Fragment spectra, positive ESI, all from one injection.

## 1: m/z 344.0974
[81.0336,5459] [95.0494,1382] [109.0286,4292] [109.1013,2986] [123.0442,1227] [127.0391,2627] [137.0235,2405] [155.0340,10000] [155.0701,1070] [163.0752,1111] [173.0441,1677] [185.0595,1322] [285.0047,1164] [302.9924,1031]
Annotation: Ion C14H18NO9+, likely [M+NH4]+ of C14H14O9; structure open. Confidence 0.77. Retention time: 2.0 min.
Peaks: 81.0336 = C5H5O+; 95.0494 = C6H7O+; 109.0286 = C6H5O2+; 109.1013 = C8H13+; 123.0442 = C7H7O2+; 127.0391 = C6H7O3+; 137.0235 = C7H5O3+; 155.0340 = C7H7O4+; 155.0701 = C8H11O3+; 163.0752 = C10H11O2+; 173.0441 = C7H9O5+; 185.0595 = C12H9O2+

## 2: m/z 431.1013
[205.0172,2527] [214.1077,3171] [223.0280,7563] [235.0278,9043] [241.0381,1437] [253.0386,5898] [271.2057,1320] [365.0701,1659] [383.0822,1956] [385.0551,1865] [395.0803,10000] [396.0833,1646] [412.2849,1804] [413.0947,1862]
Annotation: Neutral losses: 2 H2O to 395.0803. Retention time: 2.0 min.

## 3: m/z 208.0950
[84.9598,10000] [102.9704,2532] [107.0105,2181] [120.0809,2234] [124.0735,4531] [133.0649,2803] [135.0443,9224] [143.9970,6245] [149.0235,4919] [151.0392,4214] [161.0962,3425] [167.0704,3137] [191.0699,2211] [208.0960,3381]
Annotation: Ion formula probably C9H15NNaO3+. This ion alone may not settle the call. Retention time: 2.0 min.

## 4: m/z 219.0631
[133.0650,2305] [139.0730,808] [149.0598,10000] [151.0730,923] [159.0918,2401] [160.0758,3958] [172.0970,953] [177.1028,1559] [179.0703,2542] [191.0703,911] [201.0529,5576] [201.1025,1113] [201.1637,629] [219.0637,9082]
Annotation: Ion C10H12NaO4+, likely [M+Na]+ of C10H12O4; structure open. Confidence 0.80. Retention time: 2.0 min.
Peaks: 133.0650 = C9H9O+ loss of CH3NaO3; 149.0598 = C9H9O2+ loss of CH3NaO2; 179.0703 = C10H11O3+ loss of HNaO; 201.0529 = C10H10NaO3+ loss of H2O; 219.0637 = C10H12NaO4+ (precursor)

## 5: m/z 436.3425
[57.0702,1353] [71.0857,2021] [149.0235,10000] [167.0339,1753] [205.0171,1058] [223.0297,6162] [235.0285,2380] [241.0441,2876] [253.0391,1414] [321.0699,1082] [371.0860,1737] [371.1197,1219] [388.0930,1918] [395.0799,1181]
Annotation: The ion is C26H46NO4+. Much of the strong signal is not assigned to this ion. Retention time: 2.0 min.

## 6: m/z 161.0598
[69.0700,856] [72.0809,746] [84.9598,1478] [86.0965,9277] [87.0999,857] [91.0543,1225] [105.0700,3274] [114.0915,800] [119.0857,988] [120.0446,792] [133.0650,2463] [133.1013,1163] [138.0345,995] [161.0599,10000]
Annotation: Neutral losses: CO to 133.0650. Low-mass fragments fit 114.0915 C6H12NO+, 105.0700 C8H9+, 91.0543 C7H7+, 86.0965 C5H12N+, 72.0809 C4H10N+. Often a marker: 86.0965 (leucine or isoleucine immonium); isomers are possible. Retention time: 2.0 min.

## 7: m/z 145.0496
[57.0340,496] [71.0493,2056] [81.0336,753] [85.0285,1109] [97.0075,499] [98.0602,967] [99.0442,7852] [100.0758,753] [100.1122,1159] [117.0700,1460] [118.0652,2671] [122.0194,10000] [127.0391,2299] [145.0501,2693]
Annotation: The ion is C6H9O4+. Retention time: 2.0 min.

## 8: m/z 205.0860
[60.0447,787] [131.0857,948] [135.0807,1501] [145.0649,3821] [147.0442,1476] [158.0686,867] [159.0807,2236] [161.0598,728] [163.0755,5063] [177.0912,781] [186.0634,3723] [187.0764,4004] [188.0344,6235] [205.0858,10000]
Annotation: The ion is C12H13O3+. A better scan would help confirm this. Confidence 0.97. Retention time: 2.1 min.
Peaks: 131.0857 = C10H11+ loss of C2H2O3; 135.0807 = C9H11O+ loss of C3H2O2; 145.0649 = C10H9O+ loss of C2H4O2; 147.0442 = C9H7O2+ loss of C3H6O; 159.0807 = C11H11O+ loss of CH2O2; 161.0598 = C10H9O2+ loss of C2H4O; 163.0755 = C10H11O2+ loss of C2H2O; 177.0912 = C11H13O2+ loss of CO; 187.0764 = C12H11O2+ loss of H2O; 205.0858 = C12H13O3+ (precursor)

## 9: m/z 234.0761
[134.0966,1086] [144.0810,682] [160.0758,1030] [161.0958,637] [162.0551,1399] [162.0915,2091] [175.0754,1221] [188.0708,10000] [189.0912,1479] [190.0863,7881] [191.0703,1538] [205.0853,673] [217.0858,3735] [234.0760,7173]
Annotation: The ion is C12H12NO4+. A better scan would help confirm this. Confidence 0.96. Retention time: 2.1 min.
Peaks: 134.0966 = C9H12N+ loss of C3O4; 144.0810 = C10H10N+ loss of C2H2O4; 160.0758 = C10H10NO+ loss of C2H2O3; 162.0551 = C9H8NO2+ loss of C3H4O2; 162.0915 = C10H12NO+ loss of C2O3; 175.0754 = C11H11O2+ loss of CHNO2; 188.0708 = C11H10NO2+ loss of CH2O2; 190.0863 = C11H12NO2+ loss of CO2; 191.0703 = C11H11O3+ loss of HNCO; 234.0760 = C12H12NO4+ (precursor)

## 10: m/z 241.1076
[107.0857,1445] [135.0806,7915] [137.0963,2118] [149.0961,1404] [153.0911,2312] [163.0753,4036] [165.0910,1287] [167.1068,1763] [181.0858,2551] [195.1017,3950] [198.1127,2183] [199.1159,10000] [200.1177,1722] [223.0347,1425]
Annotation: Ion C12H17O5+, likely [M+H]+ of C12H16O5; structure open. Confidence 0.89. Retention time: 2.1 min.
Peaks: 107.0857 = C8H11+; 135.0806 = C9H11O+; 137.0963 = C9H13O+; 149.0961 = C10H13O+ loss of C2H4O4; 153.0911 = C9H13O2+ loss of C3H4O3; 163.0753 = C10H11O2+ loss of C2H6O3; 165.0910 = C10H13O2+ loss of C2H4O3; 167.1068 = C10H15O2+ loss of C2H2O3; 181.0858 = C10H13O3+ loss of C2H4O2; 195.1017 = C11H15O3+ loss of CH2O2

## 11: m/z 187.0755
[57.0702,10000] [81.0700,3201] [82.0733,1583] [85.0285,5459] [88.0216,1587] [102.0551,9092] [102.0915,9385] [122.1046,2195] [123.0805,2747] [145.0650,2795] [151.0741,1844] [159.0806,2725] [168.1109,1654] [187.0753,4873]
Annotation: Ion formula probably C12H11O2+. Retention time: 2.1 min.

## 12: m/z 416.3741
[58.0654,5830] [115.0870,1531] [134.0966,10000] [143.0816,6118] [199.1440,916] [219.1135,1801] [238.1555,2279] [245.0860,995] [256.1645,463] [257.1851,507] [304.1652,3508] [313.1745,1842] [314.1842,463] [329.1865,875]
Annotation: Ion formula probably C24H50NO4+. A better scan would help confirm this. Retention time: 2.1 min.

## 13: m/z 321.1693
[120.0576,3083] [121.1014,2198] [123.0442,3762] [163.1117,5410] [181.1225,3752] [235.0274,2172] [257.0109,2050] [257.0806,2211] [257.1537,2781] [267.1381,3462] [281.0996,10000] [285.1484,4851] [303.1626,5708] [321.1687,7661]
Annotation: Ion formula probably C18H25O5+. Confidence 0.80. Retention time: 2.1 min.
Peaks: 120.0576 = C8H8O+•; 123.0442 = C7H7O2+; 163.1117 = C11H15O+; 181.1225 = C11H17O2+; 257.1537 = C17H21O2+ loss of CH2O2 + H2O; 267.1381 = C18H19O2+ loss of 3 H2O; 285.1484 = C18H21O3+ loss of 2 H2O; 321.1687 = C18H25O5+ (precursor)
Possible structures for C18H24O5 [M+H]+ (probability): Tricycloalternarene a, CC(CCC(=O)O)C1=CCC2(C)OC3=C(CC12)C(=O)C(O)CC3 (0.06); a Zearalenol, CC1CCCC(O)CCCC=Cc2cc(O)cc(O)c2C(=O)O1 (0.05); not listed (0.89)

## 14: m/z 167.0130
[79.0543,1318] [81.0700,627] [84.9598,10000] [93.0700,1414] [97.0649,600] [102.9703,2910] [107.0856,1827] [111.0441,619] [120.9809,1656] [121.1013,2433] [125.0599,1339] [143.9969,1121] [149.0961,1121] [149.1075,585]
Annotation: Reads as calcium adduct ion (CaC5H7N2O2+). A better scan would help confirm this. Confidence 0.87. Retention time: 2.2 min.

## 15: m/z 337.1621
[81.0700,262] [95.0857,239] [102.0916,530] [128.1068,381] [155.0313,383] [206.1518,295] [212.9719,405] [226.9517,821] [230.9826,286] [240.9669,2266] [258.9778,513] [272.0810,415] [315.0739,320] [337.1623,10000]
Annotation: Ion formula probably C16H26NaO6+. This ion alone may not settle the call. Retention time: 2.2 min.

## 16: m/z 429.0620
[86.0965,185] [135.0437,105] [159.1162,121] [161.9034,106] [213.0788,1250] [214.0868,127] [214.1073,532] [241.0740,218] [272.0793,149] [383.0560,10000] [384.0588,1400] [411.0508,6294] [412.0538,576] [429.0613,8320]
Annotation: Neutral losses: H2O to 411.0508, CH2O2 to 383.0560. Retention time: 2.2 min.

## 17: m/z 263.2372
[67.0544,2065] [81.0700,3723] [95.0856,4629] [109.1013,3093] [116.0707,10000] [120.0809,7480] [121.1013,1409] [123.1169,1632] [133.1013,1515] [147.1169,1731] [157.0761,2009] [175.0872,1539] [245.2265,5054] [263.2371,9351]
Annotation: Neutral losses: H2O to 245.2265. Low-mass fragments fit 147.1169 C11H15+, 133.1013 C10H13+, 123.1169 C9H15+, 109.1013 C8H13+, 95.0856 C7H11+, 81.0700 C6H9+, 67.0544 C5H7+. Retention time: 2.2 min.

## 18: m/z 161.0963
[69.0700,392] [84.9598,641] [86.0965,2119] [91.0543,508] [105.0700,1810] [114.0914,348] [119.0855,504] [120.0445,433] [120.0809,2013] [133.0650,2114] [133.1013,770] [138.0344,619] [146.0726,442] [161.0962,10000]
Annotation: Neutral losses: CO to 133.1013, C2H4 to 133.0650, C2H2O to 119.0855. Low-mass fragments fit 133.1013 C10H13+, 120.0809 C8H10N+, 119.0855 C9H11+, 105.0700 C8H9+, 91.0543 C7H7+, 86.0965 C5H12N+, 69.0700 C5H9+. Often a marker: 120.0809 (phenylalanine immonium), 91.0543 (benzyl or tropylium), 86.0965 (leucine or isoleucine immonium); isomers are possible. Retention time: 2.2 min.

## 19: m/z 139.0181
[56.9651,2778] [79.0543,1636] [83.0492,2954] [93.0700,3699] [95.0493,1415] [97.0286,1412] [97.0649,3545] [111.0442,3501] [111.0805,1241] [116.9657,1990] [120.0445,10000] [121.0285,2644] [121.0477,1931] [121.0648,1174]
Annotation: No annotation. Retention time: 2.2 min.

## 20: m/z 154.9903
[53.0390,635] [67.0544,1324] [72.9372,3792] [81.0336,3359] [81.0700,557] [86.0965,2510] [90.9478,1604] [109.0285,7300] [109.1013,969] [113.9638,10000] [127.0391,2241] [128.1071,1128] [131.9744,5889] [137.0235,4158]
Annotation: Reads as iron adduct ion (FeC4H7N2O+). Confidence 0.93. Retention time: 2.2 min.

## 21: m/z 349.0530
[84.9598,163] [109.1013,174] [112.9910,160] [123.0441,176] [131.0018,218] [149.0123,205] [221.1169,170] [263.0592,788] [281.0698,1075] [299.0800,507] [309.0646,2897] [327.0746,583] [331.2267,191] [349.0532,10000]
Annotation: Ion formula probably C14H14NaO9+. This ion alone may not settle the call. Retention time: 2.2 min.

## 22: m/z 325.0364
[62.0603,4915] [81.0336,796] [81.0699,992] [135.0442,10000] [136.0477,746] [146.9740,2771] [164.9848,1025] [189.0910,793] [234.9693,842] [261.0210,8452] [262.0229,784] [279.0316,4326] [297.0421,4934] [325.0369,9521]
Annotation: Likely metal adduct ion. Confidence 0.57. Retention time: 2.2 min.

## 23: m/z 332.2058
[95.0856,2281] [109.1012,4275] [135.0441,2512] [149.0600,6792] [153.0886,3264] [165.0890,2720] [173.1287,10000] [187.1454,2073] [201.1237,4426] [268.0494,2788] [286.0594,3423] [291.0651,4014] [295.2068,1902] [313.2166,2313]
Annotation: Ion formula probably C16H30NO6+. A better scan would help confirm this. Retention time: 2.3 min.

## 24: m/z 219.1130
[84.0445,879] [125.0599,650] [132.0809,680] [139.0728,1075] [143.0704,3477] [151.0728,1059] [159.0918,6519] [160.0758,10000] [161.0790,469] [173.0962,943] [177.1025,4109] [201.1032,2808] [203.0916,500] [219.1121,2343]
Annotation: Ion C12H15N2O2+, likely [M+H]+ of C12H14N2O2; structure open. Likely class: Indoles and derivatives. Confidence 0.83. Retention time: 2.3 min.
Peaks: 84.0445 = C4H6NO+; 125.0599 = C7H9O2+ loss of C5H6N2; 132.0809 = C9H10N+ loss of C3H5NO2; 159.0918 = C10H11N2+ loss of C2H4O2; 160.0758 = C10H10NO+ loss of C2H5NO; 177.1025 = C10H13N2O+ loss of C2H2O; 201.1032 = C12H13N2O+ loss of H2O; 219.1121 = C12H15N2O2+ (precursor)

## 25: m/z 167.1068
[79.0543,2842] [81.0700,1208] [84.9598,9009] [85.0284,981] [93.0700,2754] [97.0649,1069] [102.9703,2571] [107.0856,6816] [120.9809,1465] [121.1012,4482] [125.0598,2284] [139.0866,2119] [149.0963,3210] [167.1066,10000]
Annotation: The ion is C10H15O2+. Confidence 1.00. Retention time: 2.3 min.
Peaks: 79.0543 = C6H7+ loss of C4H8O2; 81.0700 = C6H9+ loss of C4H6O2; 85.0284 = C4H5O2+ loss of C6H10; 93.0700 = C7H9+ loss of C3H6O2; 97.0649 = C6H9O+ loss of C4H6O; 107.0856 = C8H11+ loss of C2H4O2; 125.0598 = C7H9O2+ loss of C3H6; 149.0963 = C10H13O+ loss of H2O; 167.1066 = C10H15O2+ (precursor)

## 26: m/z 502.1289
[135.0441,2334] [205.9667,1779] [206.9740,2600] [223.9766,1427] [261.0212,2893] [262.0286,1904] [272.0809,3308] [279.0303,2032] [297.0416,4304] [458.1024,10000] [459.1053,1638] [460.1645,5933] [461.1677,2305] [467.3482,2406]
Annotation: Reads as iron adduct ion (FeC16H34N2O10S+). Confidence 0.56. Retention time: 2.3 min.

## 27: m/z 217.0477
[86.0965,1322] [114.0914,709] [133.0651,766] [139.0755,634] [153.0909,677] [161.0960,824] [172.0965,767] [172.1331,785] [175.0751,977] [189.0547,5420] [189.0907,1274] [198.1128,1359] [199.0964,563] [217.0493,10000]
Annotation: No annotation. Retention time: 2.4 min.

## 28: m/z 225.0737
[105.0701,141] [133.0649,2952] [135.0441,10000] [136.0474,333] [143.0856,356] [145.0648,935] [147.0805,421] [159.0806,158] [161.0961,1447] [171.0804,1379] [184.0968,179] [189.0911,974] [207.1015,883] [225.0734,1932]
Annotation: Ion C9H14NaO5+, likely [M+Na]+ of C9H14O5; structure open. A better scan would help confirm this. Confidence 0.81. Retention time: 2.4 min.
Peaks: 133.0649 = C9H9O+ loss of H5NaO4; 135.0441 = C8H7O2+ loss of CH7NaO3; 225.0734 = C9H14NaO5+ (precursor)

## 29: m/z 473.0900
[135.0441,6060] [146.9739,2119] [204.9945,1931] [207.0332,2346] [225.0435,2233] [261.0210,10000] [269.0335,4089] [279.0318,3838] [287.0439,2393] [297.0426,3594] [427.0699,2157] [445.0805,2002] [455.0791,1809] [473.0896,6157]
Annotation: Reads as calcium adduct ion (CaC17H25N2O9S+). Confidence 0.55. Retention time: 2.4 min.

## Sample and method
Source: Alternaria
MS platform: Q Exactive
Method: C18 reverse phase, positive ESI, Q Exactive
Time: 3 weeks
Extract: ethyl acetate
Material: fungal culture extract
Data set: Chemical and Genetic Fungal Diversity
Repository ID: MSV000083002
